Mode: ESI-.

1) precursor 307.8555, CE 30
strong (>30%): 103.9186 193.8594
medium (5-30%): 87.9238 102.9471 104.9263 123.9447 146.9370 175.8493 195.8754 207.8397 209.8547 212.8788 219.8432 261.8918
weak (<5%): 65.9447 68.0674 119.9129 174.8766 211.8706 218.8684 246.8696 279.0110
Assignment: Reads as inorganic or metal-containing ion. Estimated probability 0.80. RT 3563 s.

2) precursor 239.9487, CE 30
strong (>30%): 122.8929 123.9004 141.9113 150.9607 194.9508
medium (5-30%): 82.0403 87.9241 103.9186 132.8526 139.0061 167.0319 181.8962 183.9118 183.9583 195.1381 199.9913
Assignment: Reads as inorganic or metal-containing ion. Estimated probability 0.80. RT 3565 s.

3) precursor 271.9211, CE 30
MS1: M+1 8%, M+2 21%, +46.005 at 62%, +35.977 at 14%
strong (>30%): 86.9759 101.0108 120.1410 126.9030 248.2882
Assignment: Reads as inorganic or metal-containing ion. A better scan would help confirm this. Estimated probability 0.78. RT 3565 s.

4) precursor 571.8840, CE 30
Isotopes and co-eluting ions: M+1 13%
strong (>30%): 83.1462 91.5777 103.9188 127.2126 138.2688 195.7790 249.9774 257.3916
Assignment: Reads as inorganic or metal-containing ion. A better scan would help confirm this. Estimated probability 0.78. RT 3569 s.

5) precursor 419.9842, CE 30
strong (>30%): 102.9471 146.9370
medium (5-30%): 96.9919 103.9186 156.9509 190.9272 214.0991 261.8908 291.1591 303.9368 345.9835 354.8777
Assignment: Reads as inorganic or metal-containing ion. Estimated probability 0.80. RT 3569 s.

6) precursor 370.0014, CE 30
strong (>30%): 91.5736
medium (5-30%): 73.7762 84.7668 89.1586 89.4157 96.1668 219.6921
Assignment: Reads as inorganic or metal-containing ion. A better scan would help confirm this. Estimated probability 0.75. RT 3571 s.

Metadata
Organism listed for the study: Reticulitermes speratus
Acquired on: Q Exactive
Sample: tissue: Worker midgut content; isolate: WMC_MT548; organism: Reticulitermes speratus
